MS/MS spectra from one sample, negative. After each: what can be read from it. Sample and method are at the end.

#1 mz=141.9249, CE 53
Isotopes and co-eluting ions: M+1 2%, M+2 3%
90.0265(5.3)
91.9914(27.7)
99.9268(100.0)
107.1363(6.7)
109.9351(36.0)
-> Reads as inorganic or metal-containing ion. A better scan would help confirm this. (p = 0.78). RT 1.2 min.

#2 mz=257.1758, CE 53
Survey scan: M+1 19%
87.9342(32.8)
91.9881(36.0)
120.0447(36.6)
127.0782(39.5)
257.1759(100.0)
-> Best ion formula, uncertain: C14H25O4-. Some main peaks are unassigned, so the spectrum may be mixed. RT 1.2 min.

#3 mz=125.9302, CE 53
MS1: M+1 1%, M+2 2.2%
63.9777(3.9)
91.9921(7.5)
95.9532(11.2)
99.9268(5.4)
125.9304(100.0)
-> Reads as inorganic or metal-containing ion. (p = 0.80). RT 1.3 min.

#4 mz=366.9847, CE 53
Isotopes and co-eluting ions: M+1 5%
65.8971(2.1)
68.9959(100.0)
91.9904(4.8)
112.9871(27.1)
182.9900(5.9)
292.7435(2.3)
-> Formula candidates: C13H7ClF3O7-, score 0.22. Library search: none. RT 1.3 min.

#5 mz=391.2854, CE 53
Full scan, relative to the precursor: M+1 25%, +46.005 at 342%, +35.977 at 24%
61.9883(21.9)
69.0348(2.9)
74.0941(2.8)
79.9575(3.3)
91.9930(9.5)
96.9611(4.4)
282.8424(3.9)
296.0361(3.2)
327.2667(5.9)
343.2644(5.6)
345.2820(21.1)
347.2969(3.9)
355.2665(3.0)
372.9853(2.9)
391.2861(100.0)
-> Ion formula C24H39O4-; adduct and structure open. A better scan would help confirm this. RT 1.3 min.

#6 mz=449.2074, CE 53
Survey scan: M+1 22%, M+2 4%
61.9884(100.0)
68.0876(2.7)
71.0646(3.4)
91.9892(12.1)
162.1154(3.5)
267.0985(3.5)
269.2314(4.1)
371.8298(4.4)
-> Formula candidates: C18H33N4O7S-, score 0.27; C26H29N2O5-, score 0.10. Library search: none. RT 1.3 min.

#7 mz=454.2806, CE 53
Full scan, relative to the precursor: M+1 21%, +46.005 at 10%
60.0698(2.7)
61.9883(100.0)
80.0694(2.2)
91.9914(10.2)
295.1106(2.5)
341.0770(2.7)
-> Best ion formula, uncertain: C24H40NO7-. (p = 0.74). RT 1.3 min.

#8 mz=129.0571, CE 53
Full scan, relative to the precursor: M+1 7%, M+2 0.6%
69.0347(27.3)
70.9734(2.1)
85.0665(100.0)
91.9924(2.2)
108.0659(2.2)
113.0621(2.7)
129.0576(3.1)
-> Losses from the precursor: CO2 to 85.0665. By mass alone: 85.0665 C5H9O-, 69.0347 C4H5O-. No formula scored well. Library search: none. RT 1.4 min.

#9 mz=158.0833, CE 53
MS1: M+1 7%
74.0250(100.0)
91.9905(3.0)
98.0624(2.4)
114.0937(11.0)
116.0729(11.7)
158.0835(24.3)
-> Losses from the precursor: C2H2O to 116.0729, CO2 to 114.0937. By mass alone: 74.0250 C2H4NO2-. Commonly read as 74.0250 (glycinate), though other structures fit. No formula scored well. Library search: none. RT 1.4 min.

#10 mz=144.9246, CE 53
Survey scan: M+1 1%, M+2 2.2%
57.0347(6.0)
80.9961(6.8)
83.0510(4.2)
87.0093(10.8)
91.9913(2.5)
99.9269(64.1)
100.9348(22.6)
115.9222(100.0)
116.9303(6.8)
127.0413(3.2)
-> Reads as inorganic or metal-containing ion. (p = 0.80). RT 1.4 min.

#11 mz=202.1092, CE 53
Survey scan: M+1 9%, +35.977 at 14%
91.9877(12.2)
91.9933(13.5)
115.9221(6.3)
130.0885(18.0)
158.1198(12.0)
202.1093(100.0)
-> Best ion formula, uncertain: C9H16NO4-. RT 1.4 min.

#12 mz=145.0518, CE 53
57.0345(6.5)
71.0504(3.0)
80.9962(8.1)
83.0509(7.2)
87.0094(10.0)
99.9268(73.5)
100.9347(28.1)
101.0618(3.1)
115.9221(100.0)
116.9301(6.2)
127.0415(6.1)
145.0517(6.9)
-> Best ion formula, uncertain: C7H5N4-. This spectrum alone may not be enough to confirm it. Some main peaks are unassigned, so the spectrum may be mixed. The spectrum may be mixed. RT 1.4 min.

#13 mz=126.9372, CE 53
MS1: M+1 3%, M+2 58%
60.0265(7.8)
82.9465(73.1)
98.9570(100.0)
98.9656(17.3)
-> Reads as inorganic or metal-containing ion. A better scan would help confirm this. (p = 0.78). RT 1.5 min.

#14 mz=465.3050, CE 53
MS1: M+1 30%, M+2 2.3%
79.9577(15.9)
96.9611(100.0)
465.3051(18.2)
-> Likely cholesterol sulfate, CC(C)CCCC(C)C1CCC2C3CC=C4CC(OS(=O)(=O)O)CCC4(C)C3CCC12C or a close isomer (C27H46O4S, [M-H]-). Class: Steroids and steroid derivatives. A better scan would help confirm this. (p = 0.79). RT 1.5 min.
Chance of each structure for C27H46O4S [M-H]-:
42% cholesterol sulfate, CC(C)CCCC(C)C1CCC2C3CC=C4CC(OS(=O)(=O)O)CCC4(C)C3CCC12C
58% other
Fragment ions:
m/z 465.3051 precursor
m/z 96.9611 HO4S-

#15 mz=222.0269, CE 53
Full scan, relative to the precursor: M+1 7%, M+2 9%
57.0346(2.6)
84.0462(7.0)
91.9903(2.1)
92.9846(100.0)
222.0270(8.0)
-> Likely formula C7H13NO3S2 ([M-H]-, ion C7H12NO3S2-). Class: Carboxylic acids and derivatives. (p = 0.83). RT 1.5 min.
Chance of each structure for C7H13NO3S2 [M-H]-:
48% 2-acetamido-3-(methylsulfanylmethylsulfanyl)propanoic acid, CSCSCC(NC(C)=O)C(=O)O
3% CCSSCC(NC(C)=O)C(=O)O (in silico)
49% other
Fragment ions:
m/z 222.0270 precursor
m/z 92.9846 C2H5S2-
m/z 84.0462 C4H6NO-

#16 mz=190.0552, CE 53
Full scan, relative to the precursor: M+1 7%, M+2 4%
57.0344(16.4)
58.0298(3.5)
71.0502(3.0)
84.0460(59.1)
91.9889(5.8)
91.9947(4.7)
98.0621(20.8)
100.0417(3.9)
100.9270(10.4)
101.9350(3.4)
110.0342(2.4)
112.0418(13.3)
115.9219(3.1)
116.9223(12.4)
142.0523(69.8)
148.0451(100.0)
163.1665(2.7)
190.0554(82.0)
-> Losses from the precursor: C2H2O to 148.0451, CH4S to 142.0523. By mass alone: 84.0460 C4H6NO-, 57.0344 C3H5O-. No formula scored well. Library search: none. RT 1.5 min.

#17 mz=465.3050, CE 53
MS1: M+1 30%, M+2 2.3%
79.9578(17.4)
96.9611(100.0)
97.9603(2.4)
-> Likely cholesterol sulfate, CC(C)CCCC(C)C1CCC2C3CC=C4CC(OS(=O)(=O)O)CCC4(C)C3CCC12C or a close isomer (C27H46O4S, [M-H]-). Class: Steroids and steroid derivatives. A better scan would help confirm this. (p = 0.79). RT 1.5 min.
Chance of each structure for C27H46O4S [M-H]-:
46% cholesterol sulfate, CC(C)CCCC(C)C1CCC2C3CC=C4CC(OS(=O)(=O)O)CCC4(C)C3CCC12C
54% other
Fragment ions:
m/z 96.9611 HO4S-

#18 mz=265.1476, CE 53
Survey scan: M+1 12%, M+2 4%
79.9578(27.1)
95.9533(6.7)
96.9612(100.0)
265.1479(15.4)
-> Best ion formula, uncertain: C12H25O4S-. Class: Organic sulfuric acids and derivatives. A better scan would help confirm this. (p = 0.69). RT 1.5 min.
Chance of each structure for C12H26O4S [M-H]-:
19% Dodecyl sulfate, CCCCCCCCCCCCOS(=O)(=O)O
81% other
Fragment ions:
m/z 265.1479 precursor
m/z 96.9612 HO4S-

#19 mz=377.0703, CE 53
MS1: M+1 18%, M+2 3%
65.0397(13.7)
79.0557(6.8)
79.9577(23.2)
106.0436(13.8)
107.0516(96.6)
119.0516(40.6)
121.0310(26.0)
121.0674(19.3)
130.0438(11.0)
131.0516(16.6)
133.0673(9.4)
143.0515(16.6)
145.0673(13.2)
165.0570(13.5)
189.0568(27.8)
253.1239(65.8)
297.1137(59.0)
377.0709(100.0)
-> Likely formula C18H18O7S ([M-H]-, ion C18H17O7S-). RT 1.5 min.

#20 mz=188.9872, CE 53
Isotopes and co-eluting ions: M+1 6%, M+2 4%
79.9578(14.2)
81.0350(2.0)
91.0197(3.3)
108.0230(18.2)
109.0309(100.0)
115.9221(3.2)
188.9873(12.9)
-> Likely formula C6H6O5S ([M-H]-, ion C6H5O5S-). RT 1.5 min.

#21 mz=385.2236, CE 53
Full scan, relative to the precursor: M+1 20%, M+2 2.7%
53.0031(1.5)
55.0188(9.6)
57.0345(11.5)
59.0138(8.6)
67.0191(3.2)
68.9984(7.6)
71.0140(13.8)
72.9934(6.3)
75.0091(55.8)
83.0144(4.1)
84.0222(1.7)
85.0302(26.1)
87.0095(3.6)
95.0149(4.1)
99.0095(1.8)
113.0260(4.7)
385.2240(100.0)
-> Best ion formula, uncertain: C20H33O7-. (p = 0.67). RT 1.6 min.
Fragment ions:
m/z 385.2240 precursor
m/z 95.0149 C5H3O2-
m/z 87.0095 C3H3O3-
m/z 85.0302 C4H5O2-
m/z 83.0144 C4H3O2-
m/z 75.0091 C2H3O3-
m/z 72.9934 C2HO3-
m/z 71.0140 C3H3O2-
m/z 68.9984 C3HO2-
m/z 67.0191 C4H3O-
m/z 59.0138 C2H3O2-
m/z 57.0345 C3H5O-
m/z 55.0188 C3H3O-

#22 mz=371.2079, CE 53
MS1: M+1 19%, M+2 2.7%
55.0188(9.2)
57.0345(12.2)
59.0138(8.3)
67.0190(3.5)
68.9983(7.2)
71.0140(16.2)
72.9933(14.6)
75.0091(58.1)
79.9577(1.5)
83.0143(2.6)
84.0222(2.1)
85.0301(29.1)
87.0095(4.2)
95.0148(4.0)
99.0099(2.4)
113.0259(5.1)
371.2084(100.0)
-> Best ion formula, uncertain: C19H31O7-. (p = 0.70). RT 1.6 min.
Fragment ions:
m/z 371.2084 precursor
m/z 95.0148 C5H3O2-
m/z 87.0095 C3H3O3-
m/z 85.0301 C4H5O2-
m/z 83.0143 C4H3O2-
m/z 75.0091 C2H3O3-
m/z 72.9933 C2HO3-
m/z 71.0140 C3H3O2-
m/z 68.9983 C3HO2-
m/z 67.0190 C4H3O-
m/z 59.0138 C2H3O2-
m/z 57.0345 C3H5O-
m/z 55.0188 C3H3O-

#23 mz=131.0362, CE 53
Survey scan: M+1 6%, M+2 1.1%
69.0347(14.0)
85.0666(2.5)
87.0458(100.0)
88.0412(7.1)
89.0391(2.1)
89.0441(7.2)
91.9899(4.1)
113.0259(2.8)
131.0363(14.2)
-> Best ion formula, uncertain: C6H3N4-. This spectrum alone may not be enough to confirm it. RT 1.6 min.

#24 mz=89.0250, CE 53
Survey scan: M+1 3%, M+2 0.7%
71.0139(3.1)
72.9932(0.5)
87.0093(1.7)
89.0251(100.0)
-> Likely formula C3H6O3 ([M-H]-, ion C3H5O3-). (p = 0.84). RT 1.6 min.
Chance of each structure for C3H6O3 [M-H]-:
24% Lactic acid, CC(O)C(=O)O
8% 1,1-dihydroxypropan-2-one, CC(=O)C(O)O
6% Dihydroxyacetone, O=C(CO)CO
5% prop-2-ene-1,1,2-triol, C=C(O)C(O)O
4% 3,3-dihydroxypropanal, O=CCC(O)O
53% other
Fragment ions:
m/z 89.0251 precursor
m/z 72.9932 C2HO3- (loss of CH4)
m/z 71.0139 C3H3O2- (loss of H2O)

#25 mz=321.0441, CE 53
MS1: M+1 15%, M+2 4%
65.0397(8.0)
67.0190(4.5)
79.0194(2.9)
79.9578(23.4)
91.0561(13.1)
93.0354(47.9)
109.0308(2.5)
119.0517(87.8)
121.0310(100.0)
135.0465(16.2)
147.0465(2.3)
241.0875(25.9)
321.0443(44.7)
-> Ion formula C15H13O6S-; adduct and structure open. RT 1.6 min.

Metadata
Acquired on: Thermo Q Exactive Orbitrap
Run type: pooled QC
Sample: material: Duodenum; chromatography: HILIC; Merck SeQuant ZIC-HILIC (150 x 2.1 mm, 5 µm)
Dataset: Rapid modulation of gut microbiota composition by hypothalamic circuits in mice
